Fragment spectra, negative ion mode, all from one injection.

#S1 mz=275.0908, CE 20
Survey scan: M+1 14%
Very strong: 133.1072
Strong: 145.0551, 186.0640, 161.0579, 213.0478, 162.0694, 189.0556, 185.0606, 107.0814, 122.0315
Low-mass fragments fit 107.0814 C3H11N2O2-. Eluted at 18 s.

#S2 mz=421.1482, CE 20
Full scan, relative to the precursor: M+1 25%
Very strong: 231.1020 [C14H15O3-]
Strong: 229.0917 [C7H17O8-], 161.2114
Medium: 201.0871, 101.0573, 233.1187 [C14H17O3-], 195.0732, 161.1050, 203.1012, 159.0872
Ion formula probably C21H25O9-. A better scan would help confirm this. Estimated probability 0.74. Eluted at 18 s.

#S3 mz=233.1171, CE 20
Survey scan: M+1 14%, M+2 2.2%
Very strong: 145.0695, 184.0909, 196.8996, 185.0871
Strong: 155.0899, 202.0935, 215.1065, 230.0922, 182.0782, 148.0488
Ion formula probably C14H17O3-. A better scan would help confirm this. Much of the strong signal is not assigned to this ion. Eluted at 17 s.

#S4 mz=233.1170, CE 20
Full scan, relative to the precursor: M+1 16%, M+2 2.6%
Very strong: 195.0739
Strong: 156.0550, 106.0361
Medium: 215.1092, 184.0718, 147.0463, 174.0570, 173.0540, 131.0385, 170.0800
Ion formula probably C14H17O3-. A better scan would help confirm this. Much of the strong signal is not assigned to this ion. Eluted at 21 s.

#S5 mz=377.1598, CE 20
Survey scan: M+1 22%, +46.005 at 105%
Very strong: 112.9866 [C4HO4-]
Medium: 293.1200 [C19H17O3- (loss of CH8O4)], 332.1061
Weak: 331.9415
Ion formula probably C20H25O7-. Estimated probability 0.55. Eluted at 18 s.

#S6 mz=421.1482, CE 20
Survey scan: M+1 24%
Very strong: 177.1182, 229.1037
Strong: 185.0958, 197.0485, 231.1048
Ion formula probably C21H25O9-. A better scan would help confirm this. Eluted at 15 s.

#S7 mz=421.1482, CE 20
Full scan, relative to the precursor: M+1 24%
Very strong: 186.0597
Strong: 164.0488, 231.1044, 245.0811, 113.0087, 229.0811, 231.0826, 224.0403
Ion formula probably C21H25O9-. A better scan would help confirm this. Eluted at 16 s.

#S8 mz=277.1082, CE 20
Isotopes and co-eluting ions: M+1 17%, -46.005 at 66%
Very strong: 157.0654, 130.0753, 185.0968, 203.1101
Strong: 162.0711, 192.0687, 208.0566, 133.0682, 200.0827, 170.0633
Ion formula probably C15H17O5-. Much of the strong signal is not assigned to this ion. Eluted at 21 s.

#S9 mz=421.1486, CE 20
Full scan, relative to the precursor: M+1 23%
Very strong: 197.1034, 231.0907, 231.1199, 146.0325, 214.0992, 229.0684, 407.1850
Ion formula probably C21H25O9-. A better scan would help confirm this. Much of the strong signal is not assigned to this ion. Eluted at 17 s.

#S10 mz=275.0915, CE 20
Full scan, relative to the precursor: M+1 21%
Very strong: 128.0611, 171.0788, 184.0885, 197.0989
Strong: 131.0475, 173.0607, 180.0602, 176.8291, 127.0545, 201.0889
Ion formula probably C15H15O5-. Much of the strong signal is not assigned to this ion. Eluted at 17 s.

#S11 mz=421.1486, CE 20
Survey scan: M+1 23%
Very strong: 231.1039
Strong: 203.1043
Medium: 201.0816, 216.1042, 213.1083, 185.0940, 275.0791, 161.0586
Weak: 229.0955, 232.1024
Ion formula probably C21H25O9-. A better scan would help confirm this. Eluted at 16 s.

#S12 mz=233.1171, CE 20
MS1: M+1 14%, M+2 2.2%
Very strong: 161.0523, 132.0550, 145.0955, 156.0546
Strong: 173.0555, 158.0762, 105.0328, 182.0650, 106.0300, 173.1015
Ion formula probably C14H17O3-. A better scan would help confirm this. Much of the strong signal is not assigned to this ion. Eluted at 16 s.

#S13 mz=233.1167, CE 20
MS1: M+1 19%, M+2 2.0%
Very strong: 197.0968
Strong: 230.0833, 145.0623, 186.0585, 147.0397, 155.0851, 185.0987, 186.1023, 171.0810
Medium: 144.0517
Ion formula probably C14H17O3-. A better scan would help confirm this. Much of the strong signal is not assigned to this ion. Eluted at 18 s.

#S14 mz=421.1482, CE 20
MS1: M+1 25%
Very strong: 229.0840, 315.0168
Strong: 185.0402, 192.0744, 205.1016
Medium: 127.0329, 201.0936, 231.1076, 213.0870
Ion formula probably C21H25O9-. A better scan would help confirm this. Much of the strong signal is not assigned to this ion. Eluted at 19 s.

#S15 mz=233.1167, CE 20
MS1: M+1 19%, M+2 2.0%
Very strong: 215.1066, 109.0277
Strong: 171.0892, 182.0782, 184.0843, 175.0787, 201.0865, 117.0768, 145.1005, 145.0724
Ion formula probably C14H17O3-. A better scan would help confirm this. Much of the strong signal is not assigned to this ion. Eluted at 19 s.

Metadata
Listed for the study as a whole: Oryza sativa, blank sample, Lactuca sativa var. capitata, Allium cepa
MS platform: Waters Xevo G2 Q-Tof
Sample metadata: tissue: leaf, stem; organism: Helianthus annuus; cultivar: Big smile; growth med: soil (promix and vermiculite)
Study: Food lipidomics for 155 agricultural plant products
